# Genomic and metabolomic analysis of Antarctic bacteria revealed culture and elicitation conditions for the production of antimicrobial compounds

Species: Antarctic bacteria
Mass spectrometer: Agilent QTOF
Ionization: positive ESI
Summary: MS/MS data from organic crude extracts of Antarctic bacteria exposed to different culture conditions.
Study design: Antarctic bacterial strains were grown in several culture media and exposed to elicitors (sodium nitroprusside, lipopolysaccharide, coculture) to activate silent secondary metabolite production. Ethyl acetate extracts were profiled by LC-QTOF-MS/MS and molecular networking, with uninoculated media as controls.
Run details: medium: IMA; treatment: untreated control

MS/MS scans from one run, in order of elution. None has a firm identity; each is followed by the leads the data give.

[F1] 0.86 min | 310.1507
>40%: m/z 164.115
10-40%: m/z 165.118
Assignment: Likely formula C13H19N5O4 ([M+H]+, ion C13H20N5O4+). This scan alone may not settle the call. Estimated probability 0.76.
Chance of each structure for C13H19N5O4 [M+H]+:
- 21% COC1C(O)C(CO)OC1n1cnc2c(N(C)C)ncnc21
- 11% COC1C(CO)OC(n2cnc3c(N(C)C)ncnc32)C1O
- 4% CN(C)c1ncnc2c1ncn2C1OC(CO)C(O)C1(C)O
- 3% CN(C)c1ncnc2c1ncn2C1OC(CO)C(C)(O)C1O
- 61% other

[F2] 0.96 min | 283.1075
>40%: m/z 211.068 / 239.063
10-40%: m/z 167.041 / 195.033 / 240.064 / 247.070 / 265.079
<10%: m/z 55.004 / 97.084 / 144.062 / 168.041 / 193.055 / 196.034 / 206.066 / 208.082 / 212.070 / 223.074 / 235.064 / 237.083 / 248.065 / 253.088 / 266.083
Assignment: Best ion formula, uncertain: C16H15N2O3+. This scan alone may not settle the call. Some main peaks are unassigned, so the spectrum may be mixed.

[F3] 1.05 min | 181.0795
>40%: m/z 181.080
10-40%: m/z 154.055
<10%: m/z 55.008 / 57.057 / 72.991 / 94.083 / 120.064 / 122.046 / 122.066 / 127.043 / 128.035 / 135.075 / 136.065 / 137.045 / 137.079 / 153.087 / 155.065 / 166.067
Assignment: Neutral losses: CH2O2 to 135.075. By mass alone: 120.064 C4H10NO3+.
